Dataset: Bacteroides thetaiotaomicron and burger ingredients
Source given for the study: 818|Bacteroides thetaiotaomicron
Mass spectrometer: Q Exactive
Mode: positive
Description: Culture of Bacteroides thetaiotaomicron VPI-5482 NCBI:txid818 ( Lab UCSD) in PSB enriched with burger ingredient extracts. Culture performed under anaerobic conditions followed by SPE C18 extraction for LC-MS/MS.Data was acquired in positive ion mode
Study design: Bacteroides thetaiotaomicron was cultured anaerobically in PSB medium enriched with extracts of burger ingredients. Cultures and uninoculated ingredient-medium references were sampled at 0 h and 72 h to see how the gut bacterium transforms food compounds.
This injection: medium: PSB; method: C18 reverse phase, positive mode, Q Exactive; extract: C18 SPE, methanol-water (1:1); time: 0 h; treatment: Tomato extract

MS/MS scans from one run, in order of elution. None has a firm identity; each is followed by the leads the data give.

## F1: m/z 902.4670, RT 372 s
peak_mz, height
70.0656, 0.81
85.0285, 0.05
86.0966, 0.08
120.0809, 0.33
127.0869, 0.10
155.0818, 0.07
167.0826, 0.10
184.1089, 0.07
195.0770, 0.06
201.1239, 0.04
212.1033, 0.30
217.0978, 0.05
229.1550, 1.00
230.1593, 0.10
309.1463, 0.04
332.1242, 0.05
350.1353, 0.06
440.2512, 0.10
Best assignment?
[M+H]+ of C42H63N9O13; a weak lead is CCC(C)C(NC(=O)C1CCCN1C(=O)C(CC(N)=O)NC(=O)C1CCCN1C(=O)C(NC(=O)C(CC(=O)O)NC(=O)C(CO)NC(=O)C(N)Cc1ccccc1)C(C)CC)C(=O)O or something close to it. Likely class: Peptidomimetics.
Peak assignments: 70.0656: C4H8N+ | 85.0285: C4H5O2+ | 86.0966: C5H12N+ | 120.0809: C8H10N+ | 127.0869: C6H11N2O+ | 155.0818: C7H11N2O2+ | 167.0826: C8H11N2O2+ | 184.1089: C8H14N3O2+ | 195.0770: C9H11N2O3+ | 201.1239: C9H17N2O3+ | 212.1033: C9H14N3O3+ | 217.0978: C12H13N2O2+ | 229.1550: C11H21N2O3+ | 309.1463: C16H17N6O+ | 332.1242: C16H18N3O5+
Possible structures for C42H63N9O13 [M+H]+ (probability): CCC(C)C(NC(=O)C1CCCN1C(=O)C(CC(N)=O)NC(=O)C1CCCN1C(=O)C(NC(=O)C(CC(=O)O)NC(=O)C(CO)NC(=O)C(N)Cc1ccccc1)C(C)CC)C(=O)O, p=0.28 | CCC(C)C(NC(=O)C(CC(=O)O)NC(=O)C(CO)NC(=O)C(N)Cc1ccccc1)C(=O)N1CCCC1C(=O)NC(CC(N)=O)C(=O)N1CCCC1C(=O)NC(CC(C)C)C(=O)O (in silico), p=0.03 | something else, p=0.69

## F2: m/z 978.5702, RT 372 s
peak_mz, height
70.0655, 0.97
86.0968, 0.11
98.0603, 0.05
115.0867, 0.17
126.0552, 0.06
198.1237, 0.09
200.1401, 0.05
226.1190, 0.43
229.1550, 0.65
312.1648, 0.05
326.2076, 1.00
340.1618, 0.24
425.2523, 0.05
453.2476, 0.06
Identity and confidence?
Low-mass fragments fit 126.0552 C6H8NO2+, 115.0867 C5H11N2O+, 98.0603 C5H8NO+, 86.0968 C5H12N+, 70.0655 C4H8N+. Often a marker: 70.0655 (proline immonium); isomers are possible. No confident formula. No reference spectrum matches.

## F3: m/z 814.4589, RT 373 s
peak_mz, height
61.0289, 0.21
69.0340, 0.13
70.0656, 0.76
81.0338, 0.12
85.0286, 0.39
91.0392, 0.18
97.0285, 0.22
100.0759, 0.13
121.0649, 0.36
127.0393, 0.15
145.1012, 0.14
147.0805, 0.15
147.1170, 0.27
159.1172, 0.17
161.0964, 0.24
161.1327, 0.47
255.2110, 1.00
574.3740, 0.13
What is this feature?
Ion C41H68NO15+, likely [M+H]+ of C41H67NO15; structure open.
Peak assignments: 61.0289: C2H5O2+ | 69.0340: C4H5O+ | 70.0656: C4H8N+ | 81.0338: C5H5O+ | 85.0286: C4H5O2+ | 91.0392: C3H7O3+ | 97.0285: C5H5O2+ | 100.0759: C5H10NO+ | 121.0649: C8H9O+ | 127.0393: C6H7O3+ | 145.1012: C11H13+ | 147.0805: C10H11O+ | 147.1170: C11H15+ | 159.1172: C12H15+ | 161.0964: C11H13O+ | 161.1327: C12H17+ | 255.2110: C19H27+ | 574.3740: C33H52NO7+

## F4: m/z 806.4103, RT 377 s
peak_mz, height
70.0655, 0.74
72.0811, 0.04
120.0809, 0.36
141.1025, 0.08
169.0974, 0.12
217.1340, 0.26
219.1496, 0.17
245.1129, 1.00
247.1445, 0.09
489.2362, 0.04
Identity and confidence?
Likely CC(NC(=O)C(NC(=O)C(N)Cc1ccccc1)C(C)C)C(=O)N1CCCC1C(=O)NC(Cc1ccccc1)C(=O)N1CCCC1C(=O)NC(CCC(=O)O)C(=O)O or a close isomer (C41H55N7O10, [M+H]+).
Peak assignments: 70.0655: C4H8N+ | 72.0811: C4H10N+ | 120.0809: C8H10N+ | 141.1025: C7H13N2O+ | 169.0974: C8H13N2O2+ | 217.1340: C13H17N2O+ | 219.1496: C13H19N2O+ | 245.1129: C10H17N2O5+ | 247.1445: C14H19N2O2+
Possible structures for C41H55N7O10 [M+H]+ (probability): CC(NC(=O)C(NC(=O)C(N)Cc1ccccc1)C(C)C)C(=O)N1CCCC1C(=O)NC(Cc1ccccc1)C(=O)N1CCCC1C(=O)NC(CCC(=O)O)C(=O)O, p=0.74 | something else, p=0.26

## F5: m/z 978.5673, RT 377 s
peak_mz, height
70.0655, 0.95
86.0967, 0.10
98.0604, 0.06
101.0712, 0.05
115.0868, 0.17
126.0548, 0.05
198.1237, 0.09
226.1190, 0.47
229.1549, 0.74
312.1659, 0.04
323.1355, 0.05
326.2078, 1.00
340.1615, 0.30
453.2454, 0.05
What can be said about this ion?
Tentative composition C45H76N11O13+.
Peak assignments: 70.0655: C4H8N+ | 86.0967: C5H12N+ | 98.0604: C5H8NO+ | 101.0712: C4H9N2O+ | 115.0868: C5H11N2O+ | 126.0548: C6H8NO2+ | 198.1237: C9H16N3O2+ | 226.1190: C10H16N3O3+ | 229.1549: C11H21N2O3+ | 323.1355: C14H19N4O5+ | 326.2078: C16H28N3O4+

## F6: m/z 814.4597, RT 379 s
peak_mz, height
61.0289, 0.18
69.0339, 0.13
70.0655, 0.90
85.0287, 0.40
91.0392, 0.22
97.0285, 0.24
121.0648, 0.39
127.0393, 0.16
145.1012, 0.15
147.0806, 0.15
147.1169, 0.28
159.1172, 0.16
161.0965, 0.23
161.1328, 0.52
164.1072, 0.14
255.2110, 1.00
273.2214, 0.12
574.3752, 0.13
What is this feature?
Ion C41H68NO15+, likely [M+H]+ of C41H67NO15; structure open. Likely class: Steroids and steroid derivatives.
Peak assignments: 61.0289: C2H5O2+ | 69.0339: C4H5O+ | 70.0655: C4H8N+ | 85.0287: C4H5O2+ | 91.0392: C3H7O3+ | 97.0285: C5H5O2+ | 121.0648: C8H9O+ | 127.0393: C6H7O3+ | 145.1012: C11H13+ | 147.0806: C10H11O+ | 147.1169: C11H15+ | 159.1172: C12H15+ | 161.0965: C11H13O+ | 161.1328: C12H17+ | 164.1072: C10H14NO+ | 255.2110: C19H27+ | 273.2214: C19H29O+ | 574.3752: C33H52NO7+

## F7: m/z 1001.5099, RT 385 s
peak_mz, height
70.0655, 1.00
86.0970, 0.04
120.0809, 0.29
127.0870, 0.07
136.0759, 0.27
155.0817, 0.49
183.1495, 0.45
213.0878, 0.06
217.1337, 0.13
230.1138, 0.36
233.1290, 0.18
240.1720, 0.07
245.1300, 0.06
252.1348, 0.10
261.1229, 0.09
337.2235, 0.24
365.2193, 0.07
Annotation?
[M+H]+ of C50H68N10O12; a weak lead is CCC(C)C(NC(=O)C1CCCN1C(=O)CNC(=O)C1CCCN1C(=O)C(Cc1ccccc1)NC(=O)C1CCCN1C(=O)C(N)Cc1ccc(O)cc1)C(=O)N1CCCC1C(=O)NC(CC(N)=O)C(=O)O or something close to it.
Peak assignments: 70.0655: C4H8N+ | 86.0970: C5H12N+ | 120.0809: C8H10N+ | 127.0870: C6H11N2O+ | 136.0759: C8H10NO+ | 155.0817: C7H11N2O2+ | 183.1495: C10H19N2O+ | 217.1337: C13H17N2O+ | 230.1138: C9H16N3O4+ | 233.1290: C13H17N2O2+ | 252.1348: C12H18N3O3+ | 261.1229: C14H17N2O3+
Possible structures for C50H68N10O12 [M+H]+ (probability): CCC(C)C(NC(=O)C1CCCN1C(=O)CNC(=O)C1CCCN1C(=O)C(Cc1ccccc1)NC(=O)C1CCCN1C(=O)C(N)Cc1ccc(O)cc1)C(=O)N1CCCC1C(=O)NC(CC(N)=O)C(=O)O, p=0.41 | something else, p=0.59

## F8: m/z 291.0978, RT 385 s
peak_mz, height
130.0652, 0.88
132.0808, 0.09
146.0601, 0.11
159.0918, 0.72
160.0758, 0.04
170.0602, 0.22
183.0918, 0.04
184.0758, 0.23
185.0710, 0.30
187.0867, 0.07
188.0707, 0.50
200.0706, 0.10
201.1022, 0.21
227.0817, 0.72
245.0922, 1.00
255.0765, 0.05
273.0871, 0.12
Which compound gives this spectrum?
Tentatively Malonyltryptophan, O=C(O)CC(=O)NC(Cc1c[nH]c2ccccc12)C(=O)O (C14H14N2O5, [M+H]+). Likely class: Carboxylic acids and derivatives.
Peak assignments: 130.0652: C9H8N+ | 132.0808: C9H10N+ | 146.0601: C9H8NO+ | 159.0918: C10H11N2+ | 160.0758: C10H10NO+ | 170.0602: C11H8NO+ | 183.0918: C12H11N2+ | 184.0758: C12H10NO+ | 185.0710: C11H9N2O+ | 187.0867: C11H11N2O+ | 188.0707: C11H10NO2+ | 200.0706: C12H10NO2+ | 201.1022: C12H13N2O+ | 227.0817: C13H11N2O2+ | 245.0922: C13H13N2O3+ | 255.0765: C14H11N2O3+ | 273.0871: C14H13N2O4+
Possible structures for C14H14N2O5 [M+H]+ (probability): Malonyltryptophan, O=C(O)CC(=O)NC(Cc1c[nH]c2ccccc12)C(=O)O, p=0.68 | something else, p=0.32

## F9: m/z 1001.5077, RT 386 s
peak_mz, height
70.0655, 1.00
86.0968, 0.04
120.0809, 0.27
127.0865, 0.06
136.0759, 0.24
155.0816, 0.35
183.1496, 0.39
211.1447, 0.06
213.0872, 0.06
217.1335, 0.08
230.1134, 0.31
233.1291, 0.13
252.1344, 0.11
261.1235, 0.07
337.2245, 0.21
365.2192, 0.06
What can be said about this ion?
[M+H]+ of C50H68N10O12; a weak lead is CCC(C)C(NC(=O)C1CCCN1C(=O)CNC(=O)C1CCCN1C(=O)C(Cc1ccccc1)NC(=O)C1CCCN1C(=O)C(N)Cc1ccc(O)cc1)C(=O)N1CCCC1C(=O)NC(CC(N)=O)C(=O)O or something close to it.
Peak assignments: 70.0655: C4H8N+ | 86.0968: C5H12N+ | 120.0809: C8H10N+ | 127.0865: C6H11N2O+ | 136.0759: C8H10NO+ | 155.0816: C7H11N2O2+ | 183.1496: C10H19N2O+ | 211.1447: C11H19N2O2+ | 213.0872: C9H13N2O4+ | 217.1335: C13H17N2O+ | 230.1134: C9H16N3O4+ | 233.1291: C13H17N2O2+ | 252.1344: C12H18N3O3+ | 261.1235: C14H17N2O3+ | 337.2245: C17H29N4O3+
Possible structures for C50H68N10O12 [M+H]+ (probability): CCC(C)C(NC(=O)C1CCCN1C(=O)CNC(=O)C1CCCN1C(=O)C(Cc1ccccc1)NC(=O)C1CCCN1C(=O)C(N)Cc1ccc(O)cc1)C(=O)N1CCCC1C(=O)NC(CC(N)=O)C(=O)O, p=0.41 | something else, p=0.59

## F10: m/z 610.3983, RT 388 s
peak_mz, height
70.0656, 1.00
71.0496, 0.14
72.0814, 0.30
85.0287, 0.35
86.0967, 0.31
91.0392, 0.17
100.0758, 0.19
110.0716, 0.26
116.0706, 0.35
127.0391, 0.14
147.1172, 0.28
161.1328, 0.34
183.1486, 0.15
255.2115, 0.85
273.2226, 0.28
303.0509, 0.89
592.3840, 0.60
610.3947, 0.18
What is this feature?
Ion C33H56NO9+, likely [M+H]+ of C33H55NO9; structure open.
Peak assignments: 70.0656: C4H8N+ | 71.0496: C4H7O+ | 72.0814: C4H10N+ | 85.0287: C4H5O2+ | 86.0967: C5H12N+ | 91.0392: C3H7O3+ | 100.0758: C5H10NO+ | 116.0706: C5H10NO2+ | 127.0391: C6H7O3+ | 147.1172: C11H15+ | 161.1328: C12H17+ | 255.2115: C19H27+ | 273.2226: C19H29O+ | 303.0509: C15H11O7+ | 592.3840: C33H54NO8+ | 610.3947: precursor
Possible structures for C33H55NO9 [M+H]+ (probability): CC1C2C(CC3C4CCC5CC(OC6OC(CO)C(O)C(O)C6O)CCC5(C)C4CCC32C)OC12NCC(CO)CC2O (in silico), p=0.12 | something else, p=0.88

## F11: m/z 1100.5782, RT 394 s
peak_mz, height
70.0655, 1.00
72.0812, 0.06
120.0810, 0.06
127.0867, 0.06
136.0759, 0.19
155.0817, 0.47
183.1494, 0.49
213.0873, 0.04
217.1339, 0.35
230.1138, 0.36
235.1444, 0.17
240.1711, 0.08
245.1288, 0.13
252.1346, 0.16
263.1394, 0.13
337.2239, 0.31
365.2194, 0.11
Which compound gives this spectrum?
[M+H]+ of C55H77N11O13; a weak lead is CCC(C)C(NC(=O)C1CCCN1C(=O)CNC(=O)C1CCCN1C(=O)C(Cc1ccccc1)NC(=O)C1CCCN1C(=O)C(Cc1ccc(O)cc1)NC(=O)C(N)C(C)C)C(=O)N1CCCC1C(=O)NC(CC(N)=O)C(=O)O or something close to it. Likely class: Carboxylic acids and derivatives.
Peak assignments: 70.0655: C4H8N+ | 72.0812: C4H10N+ | 120.0810: C8H10N+ | 127.0867: C6H11N2O+ | 136.0759: C8H10NO+ | 155.0817: C7H11N2O2+ | 183.1494: C10H19N2O+ | 213.0873: C9H13N2O4+ | 217.1339: C13H17N2O+ | 230.1138: C9H16N3O4+ | 235.1444: C13H19N2O2+ | 240.1711: C12H22N3O2+ | 245.1288: C14H17N2O2+ | 252.1346: C12H18N3O3+ | 263.1394: C14H19N2O3+ | 337.2239: C17H29N4O3+
Possible structures for C55H77N11O13 [M+H]+ (probability): CCC(C)C(NC(=O)C1CCCN1C(=O)CNC(=O)C1CCCN1C(=O)C(Cc1ccccc1)NC(=O)C1CCCN1C(=O)C(Cc1ccc(O)cc1)NC(=O)C(N)C(C)C)C(=O)N1CCCC1C(=O)NC(CC(N)=O)C(=O)O, p=0.56 | something else, p=0.44

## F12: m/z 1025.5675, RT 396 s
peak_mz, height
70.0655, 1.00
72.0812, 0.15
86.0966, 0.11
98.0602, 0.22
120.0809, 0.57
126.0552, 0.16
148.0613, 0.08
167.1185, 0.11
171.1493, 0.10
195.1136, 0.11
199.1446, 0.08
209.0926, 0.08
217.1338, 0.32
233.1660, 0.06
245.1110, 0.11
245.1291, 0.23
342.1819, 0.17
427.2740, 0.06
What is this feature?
Tentative composition C50H77N10O13+.
Peak assignments: 70.0655: C4H8N+ | 72.0812: C4H10N+ | 86.0966: C5H12N+ | 98.0602: C5H8NO+ | 120.0809: C8H10N+ | 126.0552: C6H8NO2+ | 167.1185: C9H15N2O+ | 171.1493: C9H19N2O+ | 195.1136: C10H15N2O2+ | 199.1446: C10H19N2O2+ | 209.0926: C10H13N2O3+ | 217.1338: C13H17N2O+ | 233.1660: C14H21N2O+ | 245.1291: C14H17N2O2+ | 342.1819: C19H24N3O3+

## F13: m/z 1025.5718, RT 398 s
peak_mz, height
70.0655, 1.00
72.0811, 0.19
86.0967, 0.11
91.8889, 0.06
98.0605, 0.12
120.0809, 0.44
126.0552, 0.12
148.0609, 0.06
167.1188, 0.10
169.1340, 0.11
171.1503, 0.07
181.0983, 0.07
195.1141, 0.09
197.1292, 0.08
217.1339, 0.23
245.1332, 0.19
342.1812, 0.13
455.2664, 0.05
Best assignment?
Tentative composition C50H77N10O13+.
Peak assignments: 70.0655: C4H8N+ | 72.0811: C4H10N+ | 86.0967: C5H12N+ | 98.0605: C5H8NO+ | 120.0809: C8H10N+ | 126.0552: C6H8NO2+ | 148.0609: C5H10NO4+ | 167.1188: C9H15N2O+ | 169.1340: C9H17N2O+ | 171.1503: C9H19N2O+ | 181.0983: C9H13N2O2+ | 197.1292: C10H17N2O2+ | 217.1339: C13H17N2O+ | 245.1332: C19H17+ | 342.1812: C19H24N3O3+

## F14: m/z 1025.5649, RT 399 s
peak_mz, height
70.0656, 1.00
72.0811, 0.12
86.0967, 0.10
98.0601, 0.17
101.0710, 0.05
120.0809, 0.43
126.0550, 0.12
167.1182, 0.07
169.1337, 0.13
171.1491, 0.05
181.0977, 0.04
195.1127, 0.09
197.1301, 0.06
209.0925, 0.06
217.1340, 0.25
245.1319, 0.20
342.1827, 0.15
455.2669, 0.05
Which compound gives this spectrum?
Ion C50H77N10O13+, likely [M+H]+ of C50H76N10O13; structure open.
Peak assignments: 70.0656: C4H8N+ | 72.0811: C4H10N+ | 86.0967: C5H12N+ | 98.0601: C5H8NO+ | 101.0710: C4H9N2O+ | 120.0809: C8H10N+ | 126.0550: C6H8NO2+ | 167.1182: C9H15N2O+ | 169.1337: C9H17N2O+ | 171.1491: C9H19N2O+ | 181.0977: C9H13N2O2+ | 195.1127: C10H15N2O2+ | 209.0925: C10H13N2O3+ | 217.1340: C13H17N2O+

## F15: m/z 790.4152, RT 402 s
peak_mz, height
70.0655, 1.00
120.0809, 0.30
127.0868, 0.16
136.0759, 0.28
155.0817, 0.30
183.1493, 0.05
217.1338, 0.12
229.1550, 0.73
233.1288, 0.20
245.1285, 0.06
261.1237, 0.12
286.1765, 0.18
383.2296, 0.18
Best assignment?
[M+H]+ of C41H55N7O9; a weak lead is CCC(C)C(NC(=O)C1CCCN1C(=O)CNC(=O)C1CCCN1C(=O)C(Cc1ccccc1)NC(=O)C1CCCN1C(=O)C(N)Cc1ccc(O)cc1)C(=O)O or something close to it.
Peak assignments: 70.0655: C4H8N+ | 120.0809: C8H10N+ | 127.0868: C6H11N2O+ | 136.0759: C8H10NO+ | 155.0817: C7H11N2O2+ | 183.1493: C10H19N2O+ | 217.1338: C13H17N2O+ | 229.1550: C11H21N2O3+ | 233.1288: C13H17N2O2+ | 245.1285: C14H17N2O2+ | 261.1237: C14H17N2O3+ | 286.1765: C13H24N3O4+ | 383.2296: C18H31N4O5+
Possible structures for C41H55N7O9 [M+H]+ (probability): CCC(C)C(NC(=O)C1CCCN1C(=O)CNC(=O)C1CCCN1C(=O)C(Cc1ccccc1)NC(=O)C1CCCN1C(=O)C(N)Cc1ccc(O)cc1)C(=O)O, p=0.70 | CC(C)CC(NC(=O)C1CCCN1C(=O)CNC(=O)C1CCCN1C(=O)C(Cc1ccccc1)NC(=O)C1CCCN1C(=O)C(N)Cc1ccc(O)cc1)C(=O)O (in silico), p=0.03 | something else, p=0.27

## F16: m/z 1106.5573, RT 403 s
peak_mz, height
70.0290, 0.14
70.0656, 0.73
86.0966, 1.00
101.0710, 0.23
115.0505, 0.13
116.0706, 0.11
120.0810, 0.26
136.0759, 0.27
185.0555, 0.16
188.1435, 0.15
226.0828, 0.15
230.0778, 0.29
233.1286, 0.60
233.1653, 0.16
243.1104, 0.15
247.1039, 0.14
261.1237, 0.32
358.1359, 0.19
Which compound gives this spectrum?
Ion C53H76N11O15+, likely [M+H]+ of C53H75N11O15; structure open.
Peak assignments: 70.0290: C3H4NO+ | 70.0656: C4H8N+ | 86.0966: C5H12N+ | 101.0710: C4H9N2O+ | 115.0505: C4H7N2O2+ | 116.0706: C5H10NO2+ | 120.0810: C8H10N+ | 136.0759: C8H10NO+ | 185.0555: C7H9N2O4+ | 188.1435: C13H18N+ | 226.0828: C9H12N3O4+ | 233.1286: C13H17N2O2+ | 233.1653: C14H21N2O+ | 243.1104: C10H11N8+ | 247.1039: C8H15N4O5+ | 261.1237: C14H17N2O3+

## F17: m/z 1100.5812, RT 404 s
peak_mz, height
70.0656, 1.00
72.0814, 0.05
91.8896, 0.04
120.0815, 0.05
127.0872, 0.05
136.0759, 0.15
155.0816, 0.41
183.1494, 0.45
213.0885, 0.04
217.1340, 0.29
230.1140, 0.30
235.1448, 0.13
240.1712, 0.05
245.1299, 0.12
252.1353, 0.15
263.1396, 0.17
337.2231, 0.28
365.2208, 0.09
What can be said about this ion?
[M+H]+ of C55H77N11O13; a weak lead is CCC(C)C(NC(=O)C1CCCN1C(=O)CNC(=O)C1CCCN1C(=O)C(Cc1ccccc1)NC(=O)C1CCCN1C(=O)C(Cc1ccc(O)cc1)NC(=O)C(N)C(C)C)C(=O)N1CCCC1C(=O)NC(CC(N)=O)C(=O)O or something close to it.
Peak assignments: 70.0656: C4H8N+ | 72.0814: C4H10N+ | 120.0815: C8H10N+ | 127.0872: C6H11N2O+ | 136.0759: C8H10NO+ | 155.0816: C7H11N2O2+ | 183.1494: C10H19N2O+ | 213.0885: C10H9N6+ | 217.1340: C13H17N2O+ | 230.1140: C9H16N3O4+ | 235.1448: C13H19N2O2+ | 240.1712: C12H22N3O2+ | 252.1353: C12H18N3O3+ | 263.1396: C14H19N2O3+ | 365.2208: C19H25N8+
Possible structures for C55H77N11O13 [M+H]+ (probability): CCC(C)C(NC(=O)C1CCCN1C(=O)CNC(=O)C1CCCN1C(=O)C(Cc1ccccc1)NC(=O)C1CCCN1C(=O)C(Cc1ccc(O)cc1)NC(=O)C(N)C(C)C)C(=O)N1CCCC1C(=O)NC(CC(N)=O)C(=O)O, p=0.56 | something else, p=0.44

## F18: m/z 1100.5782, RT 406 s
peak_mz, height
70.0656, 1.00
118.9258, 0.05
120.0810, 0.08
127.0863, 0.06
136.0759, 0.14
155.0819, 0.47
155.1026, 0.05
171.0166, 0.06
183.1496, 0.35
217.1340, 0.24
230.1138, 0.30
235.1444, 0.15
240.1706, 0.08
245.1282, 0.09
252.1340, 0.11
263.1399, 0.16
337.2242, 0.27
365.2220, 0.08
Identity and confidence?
[M+H]+ of C55H77N11O13; a weak lead is CCC(C)C(NC(=O)C1CCCN1C(=O)CNC(=O)C1CCCN1C(=O)C(Cc1ccccc1)NC(=O)C1CCCN1C(=O)C(Cc1ccc(O)cc1)NC(=O)C(N)C(C)C)C(=O)N1CCCC1C(=O)NC(CC(N)=O)C(=O)O or something close to it. Likely class: Carboxylic acids and derivatives.
Peak assignments: 70.0656: C4H8N+ | 120.0810: C8H10N+ | 127.0863: C6H11N2O+ | 136.0759: C8H10NO+ | 155.0819: C7H11N2O2+ | 183.1496: C10H19N2O+ | 217.1340: C13H17N2O+ | 230.1138: C9H16N3O4+ | 235.1444: C13H19N2O2+ | 240.1706: C12H22N3O2+ | 245.1282: C14H17N2O2+ | 252.1340: C12H18N3O3+ | 263.1399: C14H19N2O3+ | 337.2242: C17H29N4O3+ | 365.2220: C23H29N2O2+
Possible structures for C55H77N11O13 [M+H]+ (probability): CCC(C)C(NC(=O)C1CCCN1C(=O)CNC(=O)C1CCCN1C(=O)C(Cc1ccccc1)NC(=O)C1CCCN1C(=O)C(Cc1ccc(O)cc1)NC(=O)C(N)C(C)C)C(=O)N1CCCC1C(=O)NC(CC(N)=O)C(=O)O, p=0.55 | something else, p=0.45

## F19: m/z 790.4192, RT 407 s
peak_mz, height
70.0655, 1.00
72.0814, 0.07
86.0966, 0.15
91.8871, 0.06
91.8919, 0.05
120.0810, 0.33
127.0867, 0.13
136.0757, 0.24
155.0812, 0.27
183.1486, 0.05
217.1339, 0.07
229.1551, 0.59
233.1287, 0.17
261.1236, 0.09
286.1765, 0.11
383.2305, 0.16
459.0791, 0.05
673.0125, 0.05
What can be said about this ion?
Low-mass fragments fit 136.0757 C8H10NO+, 127.0867 C6H11N2O+, 120.0810 C8H10N+, 86.0966 C5H12N+, 72.0814 C4H10N+, 70.0655 C4H8N+. Often a marker: 136.0757 (tyrosine immonium), 120.0810 (phenylalanine immonium), 86.0966 (leucine or isoleucine immonium); isomers are possible. No confident formula. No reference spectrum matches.

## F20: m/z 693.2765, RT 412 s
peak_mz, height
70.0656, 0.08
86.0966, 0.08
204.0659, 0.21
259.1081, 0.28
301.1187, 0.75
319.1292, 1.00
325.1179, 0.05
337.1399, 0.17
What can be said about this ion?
Tentative composition C35H41N4O11+. Likely class: Tetrapyrroles and derivatives.
Peak assignments: 70.0656: C4H8N+ | 86.0966: C5H12N+ | 204.0659: C11H10NO3+ | 259.1081: C14H15N2O3+ | 301.1187: C16H17N2O4+ | 319.1292: C16H19N2O5+ | 325.1179: C18H17N2O4+ | 337.1399: C16H21N2O6+

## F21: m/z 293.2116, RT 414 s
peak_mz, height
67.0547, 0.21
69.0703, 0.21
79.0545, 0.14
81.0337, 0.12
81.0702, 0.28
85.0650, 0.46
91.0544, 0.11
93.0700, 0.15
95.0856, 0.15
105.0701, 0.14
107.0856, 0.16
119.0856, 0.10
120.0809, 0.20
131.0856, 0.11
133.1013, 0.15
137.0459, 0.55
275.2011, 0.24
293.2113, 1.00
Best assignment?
Neutral losses: H2O to 275.2011. Low-mass fragments fit 133.1013 C10H13+, 131.0856 C10H11+, 119.0856 C9H11+, 107.0856 C8H11+, 105.0701 C8H9+, 95.0856 C7H11+, 93.0700 C7H9+, 91.0544 C7H7+, 85.0650 C5H9O+, 81.0702 C6H9+, 81.0337 C5H5O+, 79.0545 C6H7+, 69.0703 C5H9+, 67.0547 C5H7+. Often a marker: 91.0544 (benzyl or tropylium); isomers are possible. No confident formula. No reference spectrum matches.

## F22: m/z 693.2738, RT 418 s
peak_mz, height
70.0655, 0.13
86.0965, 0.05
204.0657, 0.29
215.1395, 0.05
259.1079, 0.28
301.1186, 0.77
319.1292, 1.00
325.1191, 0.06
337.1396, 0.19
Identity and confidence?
Tentative composition C35H41N4O11+. Likely class: Tetrapyrroles and derivatives.
Peak assignments: 70.0655: C4H8N+ | 86.0965: C5H12N+ | 204.0657: C11H10NO3+ | 215.1395: C10H19N2O3+ | 259.1079: C14H15N2O3+ | 301.1186: C16H17N2O4+ | 319.1292: C16H19N2O5+ | 325.1191: C18H17N2O4+ | 337.1396: C16H21N2O6+

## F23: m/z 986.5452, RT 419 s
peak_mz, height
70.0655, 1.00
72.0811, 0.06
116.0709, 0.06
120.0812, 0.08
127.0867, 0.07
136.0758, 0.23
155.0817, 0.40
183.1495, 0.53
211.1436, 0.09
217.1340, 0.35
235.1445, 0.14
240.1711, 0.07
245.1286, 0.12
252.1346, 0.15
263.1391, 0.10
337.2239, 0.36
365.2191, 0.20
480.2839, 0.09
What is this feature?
Tentative composition C44H76N9O16+. Another ion of the same compound would help confirm this.
Peak assignments: 70.0655: C4H8N+ | 72.0811: C4H10N+ | 116.0709: C5H10NO2+ | 120.0812: C8H10N+ | 127.0867: C6H11N2O+ | 136.0758: C8H10NO+ | 155.0817: C7H11N2O2+ | 183.1495: C10H19N2O+ | 211.1436: C11H19N2O2+ | 217.1340: C13H17N2O+ | 235.1445: C13H19N2O2+ | 240.1711: C12H22N3O2+ | 245.1286: C14H17N2O2+ | 252.1346: C12H18N3O3+ | 263.1391: C14H19N2O3+ | 337.2239: C17H29N4O3+

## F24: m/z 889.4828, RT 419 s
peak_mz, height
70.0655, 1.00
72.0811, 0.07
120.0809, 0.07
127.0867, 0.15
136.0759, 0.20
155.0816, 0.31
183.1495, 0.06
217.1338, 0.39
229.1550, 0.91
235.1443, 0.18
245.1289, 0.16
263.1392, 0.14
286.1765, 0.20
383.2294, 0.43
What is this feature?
[M+H]+ of C46H64N8O10; a weak lead is CCC(C)C(NC(=O)C1CCCN1C(=O)CNC(=O)C1CCCN1C(=O)C(Cc1ccccc1)NC(=O)C1CCCN1C(=O)C(Cc1ccc(O)cc1)NC(=O)C(N)C(C)C)C(=O)O or something close to it. Likely class: Carboxylic acids and derivatives.
Peak assignments: 70.0655: C4H8N+ | 72.0811: C4H10N+ | 120.0809: C8H10N+ | 127.0867: C6H11N2O+ | 136.0759: C8H10NO+ | 155.0816: C7H11N2O2+ | 183.1495: C10H19N2O+ | 217.1338: C13H17N2O+ | 229.1550: C11H21N2O3+ | 235.1443: C13H19N2O2+ | 245.1289: C14H17N2O2+ | 263.1392: C14H19N2O3+ | 286.1765: C13H24N3O4+
Possible structures for C46H64N8O10 [M+H]+ (probability): CCC(C)C(NC(=O)C1CCCN1C(=O)CNC(=O)C1CCCN1C(=O)C(Cc1ccccc1)NC(=O)C1CCCN1C(=O)C(Cc1ccc(O)cc1)NC(=O)C(N)C(C)C)C(=O)O, p=0.23 | CCC(C)C(NC(=O)C1CCCN1C(=O)CNC(=O)C1CCCN1C(=O)C(Cc1ccccc1)NC(=O)C1CCCN1C(=O)C(NC(=O)C(N)Cc1ccc(O)cc1)C(C)C)C(=O)O (in silico), p=0.03 | something else, p=0.74

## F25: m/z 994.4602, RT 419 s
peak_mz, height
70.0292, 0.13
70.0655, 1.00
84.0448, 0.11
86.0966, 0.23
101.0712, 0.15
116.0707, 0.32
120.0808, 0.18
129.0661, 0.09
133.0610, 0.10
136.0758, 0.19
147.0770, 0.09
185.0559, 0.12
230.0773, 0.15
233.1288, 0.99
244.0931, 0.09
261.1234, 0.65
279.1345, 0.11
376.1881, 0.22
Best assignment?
Low-mass fragments fit 147.0770 C5H11N2O3+, 136.0758 C8H10NO+, 129.0661 C5H9N2O2+, 120.0808 C8H10N+, 116.0707 C5H10NO2+, 101.0712 C4H9N2O+, 86.0966 C5H12N+, 84.0448 C4H6NO+, 70.0655 C4H8N+, 70.0292 C3H4NO+. Often a marker: 136.0758 (tyrosine immonium), 120.0808 (phenylalanine immonium), 70.0655 (proline immonium); isomers are possible. No confident formula. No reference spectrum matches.
